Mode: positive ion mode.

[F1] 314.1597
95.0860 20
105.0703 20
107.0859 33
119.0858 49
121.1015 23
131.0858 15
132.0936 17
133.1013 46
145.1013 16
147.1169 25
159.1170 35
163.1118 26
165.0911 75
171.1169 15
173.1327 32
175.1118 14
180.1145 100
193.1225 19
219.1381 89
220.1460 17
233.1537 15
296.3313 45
Likely formula C15H20O6 ([M+NH4]+, ion C15H24NO6+). A better scan would help confirm this. (p = 0.73). Elutes at 9.3 min.
Peak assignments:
  95.0860 = C7H11+
  105.0703 = C8H9+
  107.0859 = C8H11+
  119.0858 = C9H11+ (loss of C6H13NO6)
  131.0858 = C10H11+ (loss of C5H13NO6)
  132.0936 = C10H12+•
  145.1013 = C11H13+ (loss of C4H11NO6)
  147.1169 = C11H15+ (loss of C4H9NO6)
  159.1170 = C12H15+ (loss of C3H9NO6)
  163.1118 = C11H15O+ (loss of C4H9NO5)
  165.0911 = C10H13O2+ (loss of C5H11NO4)
  171.1169 = C13H15+ (loss of C2H9NO6)
  173.1327 = C13H17+ (loss of C2H7NO6)
  175.1118 = C12H15O+ (loss of C3H9NO5)
  180.1145 = C11H16O2+•
  193.1225 = C12H17O2+ (loss of C3H7NO4)
  219.1381 = C14H19O2+ (loss of CH5NO4)
  220.1460 = C14H20O2+•

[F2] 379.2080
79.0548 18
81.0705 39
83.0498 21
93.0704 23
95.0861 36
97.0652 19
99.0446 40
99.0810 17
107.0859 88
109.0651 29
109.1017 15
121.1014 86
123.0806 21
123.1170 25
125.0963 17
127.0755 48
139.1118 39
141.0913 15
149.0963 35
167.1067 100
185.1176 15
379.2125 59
By mass alone: 149.0963 C10H13O+, 141.0913 C8H13O2+, 139.1118 C9H15O+, 127.0755 C7H11O2+, 125.0963 C8H13O+, 123.1170 C9H15+, 109.1017 C8H13+, 109.0651 C7H9O+, 107.0859 C8H11+, 99.0810 C6H11O+, 99.0446 C5H7O2+, 97.0652 C6H9O+, 95.0861 C7H11+, 93.0704 C7H9+, 83.0498 C5H7O+, 79.0548 C6H7+. Formula candidates: C16H31N2O8+, score 0.13. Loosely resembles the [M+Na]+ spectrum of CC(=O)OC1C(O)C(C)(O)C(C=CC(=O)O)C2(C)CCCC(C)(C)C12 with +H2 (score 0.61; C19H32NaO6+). Elutes at 9.3 min.

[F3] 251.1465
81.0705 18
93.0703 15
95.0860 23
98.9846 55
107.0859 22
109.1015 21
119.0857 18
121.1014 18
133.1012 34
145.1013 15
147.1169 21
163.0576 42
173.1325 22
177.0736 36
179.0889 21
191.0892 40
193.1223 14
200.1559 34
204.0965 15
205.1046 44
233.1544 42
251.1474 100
Tentative composition C15H23OS+. The call may need more than this one scan. (p = 0.70). Elutes at 9.4 min.
Peak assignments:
  81.0705 = C6H9+ (loss of C9H14OS)
  93.0703 = C7H9+ (loss of C8H14OS)
  95.0860 = C7H11+ (loss of C8H12OS)
  107.0859 = C8H11+ (loss of C7H12OS)
  109.1015 = C8H13+ (loss of C7H10OS)
  119.0857 = C9H11+ (loss of C6H12OS)
  145.1013 = C11H13+ (loss of C4H10OS)
  147.1169 = C11H15+ (loss of C4H8OS)
  163.0576 = C10H11S+ (loss of C5H12O)
  173.1325 = C13H17+ (loss of C2H6OS)
  177.0736 = C11H13S+ (loss of C4H10O)
  179.0889 = C11H15S+ (loss of C4H8O)
  191.0892 = C12H15S+ (loss of C3H8O)
  200.1559 = C15H20+•
  204.0965 = C13H16S+•
  205.1046 = C13H17S+ (loss of C2H6O)
  251.1474 = C15H23OS+ (precursor)

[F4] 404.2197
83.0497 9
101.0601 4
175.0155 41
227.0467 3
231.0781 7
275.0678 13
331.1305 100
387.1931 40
Reads as metal adduct ion. (p = 0.57). Elutes at 9.5 min.

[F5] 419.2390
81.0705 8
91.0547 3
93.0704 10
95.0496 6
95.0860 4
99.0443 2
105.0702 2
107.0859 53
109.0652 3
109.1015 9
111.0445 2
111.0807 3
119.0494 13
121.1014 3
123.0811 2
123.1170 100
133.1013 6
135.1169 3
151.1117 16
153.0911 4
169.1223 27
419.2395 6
Tentative composition C19H35N2O8+. This ion alone may not settle the call. (p = 0.68). Elutes at 9.6 min.
Peak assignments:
  81.0705 = C6H9+
  93.0704 = C7H9+
  95.0496 = C6H7O+
  95.0860 = C7H11+
  107.0859 = C8H11+
  109.1015 = C8H13+
  119.0494 = C8H7O+
  123.1170 = C9H15+
  151.1117 = C10H15O+
  169.1223 = C10H17O2+
  419.2395 = C19H35N2O8+ (precursor)

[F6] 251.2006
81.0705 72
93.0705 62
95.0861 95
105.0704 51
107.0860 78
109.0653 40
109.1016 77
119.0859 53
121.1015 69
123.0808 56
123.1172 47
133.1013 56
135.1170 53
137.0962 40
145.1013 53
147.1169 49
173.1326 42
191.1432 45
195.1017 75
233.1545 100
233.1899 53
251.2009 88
Ion formula C16H27O2+; adduct and structure open. (p = 1.00). Elutes at 9.7 min.
Peak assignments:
  81.0705 = C6H9+ (loss of C10H18O2)
  93.0705 = C7H9+ (loss of C9H18O2)
  95.0861 = C7H11+ (loss of C9H16O2)
  105.0704 = C8H9+ (loss of C8H18O2)
  107.0860 = C8H11+ (loss of C8H16O2)
  109.0653 = C7H9O+ (loss of C9H18O)
  109.1016 = C8H13+ (loss of C8H14O2)
  119.0859 = C9H11+ (loss of C7H16O2)
  123.1172 = C9H15+ (loss of C7H12O2)
  135.1170 = C10H15+ (loss of C6H12O2)
  137.0962 = C9H13O+ (loss of C7H14O)
  147.1169 = C11H15+ (loss of C5H12O2)
  173.1326 = C13H17+ (loss of C3H10O2)
  191.1432 = C13H19O+ (loss of C3H8O)
  233.1899 = C16H25O+ (loss of H2O)
  251.2009 = C16H27O2+ (precursor)

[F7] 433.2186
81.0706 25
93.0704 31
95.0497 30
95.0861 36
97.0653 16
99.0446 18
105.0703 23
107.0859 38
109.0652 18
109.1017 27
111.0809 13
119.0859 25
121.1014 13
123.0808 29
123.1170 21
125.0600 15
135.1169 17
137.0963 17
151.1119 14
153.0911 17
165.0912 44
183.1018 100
By mass alone: 151.1119 C10H15O+, 137.0963 C9H13O+, 135.1169 C10H15+, 125.0600 C7H9O2+, 123.1170 C9H15+, 119.0859 C9H11+, 111.0809 C7H11O+, 109.1017 C8H13+, 109.0652 C7H9O+, 107.0859 C8H11+, 105.0703 C8H9+, 99.0446 C5H7O2+, 97.0653 C6H9O+, 95.0861 C7H11+, 95.0497 C6H7O+, 93.0704 C7H9+. Formula candidates: C20H37N2O4S2+, score 0.14; C19H33N2O9+, score 0.11. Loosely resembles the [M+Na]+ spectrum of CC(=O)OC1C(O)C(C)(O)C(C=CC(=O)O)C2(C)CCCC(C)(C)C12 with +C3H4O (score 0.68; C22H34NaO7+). Elutes at 9.7 min.

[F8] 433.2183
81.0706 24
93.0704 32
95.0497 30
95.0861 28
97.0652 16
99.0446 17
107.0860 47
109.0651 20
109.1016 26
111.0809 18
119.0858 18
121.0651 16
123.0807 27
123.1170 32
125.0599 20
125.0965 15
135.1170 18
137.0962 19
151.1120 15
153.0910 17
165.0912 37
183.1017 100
By mass alone: 165.0912 C10H13O2+, 151.1120 C10H15O+, 137.0962 C9H13O+, 135.1170 C10H15+, 125.0965 C8H13O+, 125.0599 C7H9O2+, 123.1170 C9H15+, 121.0651 C8H9O+, 119.0858 C9H11+, 111.0809 C7H11O+, 109.1016 C8H13+, 109.0651 C7H9O+, 107.0860 C8H11+, 99.0446 C5H7O2+, 97.0652 C6H9O+, 95.0861 C7H11+, 95.0497 C6H7O+, 93.0704 C7H9+. Formula candidates: C19H33N2O9+, score 0.41. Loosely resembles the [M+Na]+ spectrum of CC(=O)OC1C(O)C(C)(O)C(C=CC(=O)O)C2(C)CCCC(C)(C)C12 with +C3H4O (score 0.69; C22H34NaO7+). Elutes at 9.8 min.

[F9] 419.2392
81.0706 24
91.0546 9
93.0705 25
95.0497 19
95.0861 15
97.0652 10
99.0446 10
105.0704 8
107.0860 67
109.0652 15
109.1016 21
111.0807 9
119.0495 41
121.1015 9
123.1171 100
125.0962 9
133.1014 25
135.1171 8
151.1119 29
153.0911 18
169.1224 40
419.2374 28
Tentative composition C22H36NaO6+. This ion alone may not settle the call. (p = 0.75). Elutes at 9.8 min.
Peak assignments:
  81.0706 = C6H9+
  91.0546 = C7H7+
  93.0705 = C7H9+
  95.0497 = C6H7O+
  95.0861 = C7H11+
  97.0652 = C6H9O+
  99.0446 = C5H7O2+
  105.0704 = C8H9+
  107.0860 = C8H11+
  109.0652 = C7H9O+
  109.1016 = C8H13+
  111.0807 = C7H11O+
  119.0495 = C8H7O+
  123.1171 = C9H15+
  125.0962 = C8H13O+
  135.1171 = C10H15+
  151.1119 = C10H15O+
  153.0911 = C9H13O2+
  169.1224 = C10H17O2+
  419.2374 = C22H36NaO6+ (precursor)

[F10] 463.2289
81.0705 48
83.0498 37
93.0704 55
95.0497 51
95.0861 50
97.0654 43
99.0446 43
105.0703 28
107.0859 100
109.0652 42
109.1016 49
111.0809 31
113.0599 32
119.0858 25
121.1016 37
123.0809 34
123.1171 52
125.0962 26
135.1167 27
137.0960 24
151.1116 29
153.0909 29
By mass alone: 151.1116 C10H15O+, 137.0960 C9H13O+, 135.1167 C10H15+, 125.0962 C8H13O+, 123.1171 C9H15+, 119.0858 C9H11+, 113.0599 C6H9O2+, 111.0809 C7H11O+, 109.1016 C8H13+, 109.0652 C7H9O+, 107.0859 C8H11+, 105.0703 C8H9+, 99.0446 C5H7O2+, 97.0654 C6H9O+, 95.0861 C7H11+, 95.0497 C6H7O+, 93.0704 C7H9+, 83.0498 C5H7O+, 81.0705 C6H9+. Formula candidates: C20H35N2O10+, score 0.30. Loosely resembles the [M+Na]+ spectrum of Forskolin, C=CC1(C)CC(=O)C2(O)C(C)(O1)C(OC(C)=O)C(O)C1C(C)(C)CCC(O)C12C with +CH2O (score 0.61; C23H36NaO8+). Elutes at 9.9 min.

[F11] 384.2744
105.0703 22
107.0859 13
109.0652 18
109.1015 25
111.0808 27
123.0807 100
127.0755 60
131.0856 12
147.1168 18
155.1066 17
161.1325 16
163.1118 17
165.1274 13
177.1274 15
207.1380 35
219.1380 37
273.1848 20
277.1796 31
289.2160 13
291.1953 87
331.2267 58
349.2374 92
Likely formula C21H34O5 ([M+NH4]+, ion C21H38NO5+). (p = 0.84). Elutes at 9.9 min.
Peak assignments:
  105.0703 = C8H9+
  107.0859 = C8H11+
  109.0652 = C7H9O+
  109.1015 = C8H13+
  111.0808 = C7H11O+
  127.0755 = C7H11O2+
  131.0856 = C10H11+
  147.1168 = C11H15+
  155.1066 = C9H15O2+
  161.1325 = C12H17+
  163.1118 = C11H15O+
  165.1274 = C11H17O+
  177.1274 = C12H17O+
  207.1380 = C13H19O2+ (loss of C8H19NO3)
  273.1848 = C18H25O2+ (loss of C3H13NO3)
  289.2160 = C19H29O2+ (loss of C2H9NO3)
  291.1953 = C18H27O3+ (loss of C3H11NO2)
  331.2267 = C21H31O3+ (loss of 2 H2O + NH3)
  349.2374 = C21H33O4+ (loss of H2O + NH3)

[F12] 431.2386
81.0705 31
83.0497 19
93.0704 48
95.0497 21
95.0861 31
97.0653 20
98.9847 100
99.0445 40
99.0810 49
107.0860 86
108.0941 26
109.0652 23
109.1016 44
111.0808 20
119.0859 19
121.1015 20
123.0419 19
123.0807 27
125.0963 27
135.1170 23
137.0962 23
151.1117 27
By mass alone: 151.1117 C10H15O+, 137.0962 C9H13O+, 135.1170 C10H15+, 125.0963 C8H13O+, 119.0859 C9H11+, 111.0808 C7H11O+, 109.1016 C8H13+, 109.0652 C7H9O+, 107.0860 C8H11+, 99.0810 C6H11O+, 99.0445 C5H7O2+, 97.0653 C6H9O+, 95.0861 C7H11+, 95.0497 C6H7O+, 93.0704 C7H9+, 83.0497 C5H7O+, 81.0705 C6H9+. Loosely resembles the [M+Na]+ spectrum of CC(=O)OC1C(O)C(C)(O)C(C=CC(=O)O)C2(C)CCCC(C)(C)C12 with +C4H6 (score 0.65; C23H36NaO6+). Elutes at 10.1 min.

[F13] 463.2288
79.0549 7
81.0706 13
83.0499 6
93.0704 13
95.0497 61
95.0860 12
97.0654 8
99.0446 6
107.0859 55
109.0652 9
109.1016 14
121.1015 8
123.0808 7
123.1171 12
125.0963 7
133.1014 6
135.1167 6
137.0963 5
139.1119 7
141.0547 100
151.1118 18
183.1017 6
By mass alone: 151.1118 C10H15O+, 141.0547 C7H9O3+, 139.1119 C9H15O+, 137.0963 C9H13O+, 135.1167 C10H15+, 125.0963 C8H13O+, 123.1171 C9H15+, 109.1016 C8H13+, 109.0652 C7H9O+, 107.0859 C8H11+, 99.0446 C5H7O2+, 97.0654 C6H9O+, 95.0860 C7H11+, 95.0497 C6H7O+, 93.0704 C7H9+. Elutes at 10.1 min.

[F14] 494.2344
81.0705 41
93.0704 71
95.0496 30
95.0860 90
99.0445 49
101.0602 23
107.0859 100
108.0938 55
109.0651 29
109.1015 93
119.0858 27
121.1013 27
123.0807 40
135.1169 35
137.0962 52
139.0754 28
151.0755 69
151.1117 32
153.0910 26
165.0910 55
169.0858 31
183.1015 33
By mass alone: 151.1117 C10H15O+, 137.0962 C9H13O+, 135.1169 C10H15+, 119.0858 C9H11+, 109.1015 C8H13+, 109.0651 C7H9O+, 107.0859 C8H11+, 101.0602 C5H9O2+, 99.0445 C5H7O2+, 95.0860 C7H11+, 95.0496 C6H7O+, 93.0704 C7H9+, 81.0705 C6H9+. Formula candidates: C20H36N3O11+, score 0.21. Elutes at 10.1 min.

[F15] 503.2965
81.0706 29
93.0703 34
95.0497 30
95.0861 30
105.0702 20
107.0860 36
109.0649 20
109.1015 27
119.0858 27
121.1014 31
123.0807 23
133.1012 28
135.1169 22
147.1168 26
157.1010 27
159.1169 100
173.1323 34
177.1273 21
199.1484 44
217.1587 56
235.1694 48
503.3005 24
By mass alone: 159.1169 C12H15+, 147.1168 C11H15+, 135.1169 C10H15+, 119.0858 C9H11+, 109.1015 C8H13+, 109.0649 C7H9O+, 107.0860 C8H11+, 105.0702 C8H9+, 95.0861 C7H11+, 95.0497 C6H7O+, 93.0703 C7H9+. Formula candidates: C24H43N2O9+, score 0.44. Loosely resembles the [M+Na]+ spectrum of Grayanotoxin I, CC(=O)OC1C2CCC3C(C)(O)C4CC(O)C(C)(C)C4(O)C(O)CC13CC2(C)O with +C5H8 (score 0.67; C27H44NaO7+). Elutes at 10.1 min.

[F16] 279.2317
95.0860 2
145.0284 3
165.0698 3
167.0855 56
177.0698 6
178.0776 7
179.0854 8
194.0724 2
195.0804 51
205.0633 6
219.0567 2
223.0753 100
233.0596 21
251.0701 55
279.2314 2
Ion formula C18H31O2+; adduct and structure open. A better scan would help confirm this. Some main peaks are unassigned, so the spectrum may be mixed. Elutes at 10.2 min.

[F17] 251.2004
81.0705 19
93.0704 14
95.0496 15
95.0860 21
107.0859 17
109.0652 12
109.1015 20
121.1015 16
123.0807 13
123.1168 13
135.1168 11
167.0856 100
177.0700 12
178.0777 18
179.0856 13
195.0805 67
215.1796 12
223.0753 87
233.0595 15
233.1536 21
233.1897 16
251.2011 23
Ion formula C16H27O2+; adduct and structure open. A better scan would help confirm this. Some main peaks are unassigned, so the spectrum may be mixed. Elutes at 10.2 min.

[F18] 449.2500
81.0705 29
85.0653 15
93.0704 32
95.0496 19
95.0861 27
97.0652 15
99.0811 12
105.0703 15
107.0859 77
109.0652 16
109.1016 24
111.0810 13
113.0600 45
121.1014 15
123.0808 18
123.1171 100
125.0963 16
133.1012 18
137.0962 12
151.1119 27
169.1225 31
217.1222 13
By mass alone: 169.1225 C10H17O2+, 151.1119 C10H15O+, 137.0962 C9H13O+, 125.0963 C8H13O+, 123.1171 C9H15+, 113.0600 C6H9O2+, 111.0810 C7H11O+, 109.1016 C8H13+, 109.0652 C7H9O+, 107.0859 C8H11+, 105.0703 C8H9+, 99.0811 C6H11O+, 97.0652 C6H9O+, 95.0861 C7H11+, 95.0496 C6H7O+, 93.0704 C7H9+, 85.0653 C5H9O+, 81.0705 C6H9+. Formula candidates: C20H37N2O9+, score 0.17. Elutes at 10.2 min.

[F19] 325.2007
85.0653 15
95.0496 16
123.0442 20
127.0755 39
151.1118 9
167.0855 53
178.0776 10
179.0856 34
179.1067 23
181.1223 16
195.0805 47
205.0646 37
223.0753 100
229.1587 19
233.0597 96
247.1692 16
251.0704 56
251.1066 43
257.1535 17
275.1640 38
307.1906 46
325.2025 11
Tentative composition C18H29O5+. Some main peaks are unassigned, so the spectrum may be mixed. Elutes at 10.2 min.

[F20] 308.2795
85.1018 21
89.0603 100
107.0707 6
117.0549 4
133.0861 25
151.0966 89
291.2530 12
Tentatively 2-[2-(2-decoxyethoxy)ethoxy]ethanol, CCCCCCCCCCOCCOCCOCCO or a related isomer (C16H34O4, [M+NH4]+). (p = 0.56). Elutes at 10.3 min.
Peak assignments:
  85.1018 = C6H13+
  107.0707 = C4H11O3+
  151.0966 = C6H15O4+ (loss of C10H23N)
  291.2530 = C16H35O4+ (loss of NH3)
Possible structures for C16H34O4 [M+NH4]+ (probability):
  2-[2-(2-decoxyethoxy)ethoxy]ethanol, CCCCCCCCCCOCCOCCOCCO 0.56
  2-[2-[2-(8-methylnonoxy)ethoxy]ethoxy]ethanol, CC(C)CCCCCCCOCCOCCOCCO 0.11
  not listed 0.33

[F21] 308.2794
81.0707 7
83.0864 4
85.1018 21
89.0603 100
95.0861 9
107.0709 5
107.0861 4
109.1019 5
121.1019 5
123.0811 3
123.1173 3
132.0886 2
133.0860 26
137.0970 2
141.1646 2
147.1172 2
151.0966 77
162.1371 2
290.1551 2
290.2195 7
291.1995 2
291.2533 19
Tentatively 2-[2-(2-decoxyethoxy)ethoxy]ethanol, CCCCCCCCCCOCCOCCOCCO or a related isomer (C16H34O4, [M+NH4]+). Class: Organooxygen compounds. (p = 0.54). Elutes at 10.4 min.
Peak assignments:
  81.0707 = C6H9+
  85.1018 = C6H13+
  95.0861 = C7H11+
  107.0709 = C4H11O3+
  107.0861 = C8H11+
  109.1019 = C8H13+ (loss of C8H25NO4)
  151.0966 = C6H15O4+ (loss of C10H23N)
  291.2533 = C16H35O4+ (loss of NH3)
Possible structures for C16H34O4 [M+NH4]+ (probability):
  2-[2-(2-decoxyethoxy)ethoxy]ethanol, CCCCCCCCCCOCCOCCOCCO 0.54
  2-[2-[2-(8-methylnonoxy)ethoxy]ethoxy]ethanol, CC(C)CCCCCCCOCCOCCOCCO 0.11
  not listed 0.35

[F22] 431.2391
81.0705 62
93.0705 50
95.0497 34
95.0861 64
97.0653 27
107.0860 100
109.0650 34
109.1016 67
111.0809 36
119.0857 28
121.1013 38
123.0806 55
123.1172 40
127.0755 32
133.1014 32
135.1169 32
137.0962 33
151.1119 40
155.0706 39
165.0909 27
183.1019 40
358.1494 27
By mass alone: 155.0706 C8H11O3+, 151.1119 C10H15O+, 137.0962 C9H13O+, 135.1169 C10H15+, 127.0755 C7H11O2+, 123.1172 C9H15+, 119.0857 C9H11+, 111.0809 C7H11O+, 109.1016 C8H13+, 109.0650 C7H9O+, 107.0860 C8H11+, 97.0653 C6H9O+, 95.0861 C7H11+, 95.0497 C6H7O+, 93.0705 C7H9+. Formula candidates: C20H35N2O8+, score 0.20. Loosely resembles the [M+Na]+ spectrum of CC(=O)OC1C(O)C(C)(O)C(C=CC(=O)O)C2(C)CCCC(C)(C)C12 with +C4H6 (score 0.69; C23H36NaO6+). Elutes at 10.5 min.

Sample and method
Study organism: Lingulodinium
Instrument: Q Exactive
Material: sea spray aerosol (PPL extracted)
Method: positive mode
Setting: coastal pier, red tide bloom
Study: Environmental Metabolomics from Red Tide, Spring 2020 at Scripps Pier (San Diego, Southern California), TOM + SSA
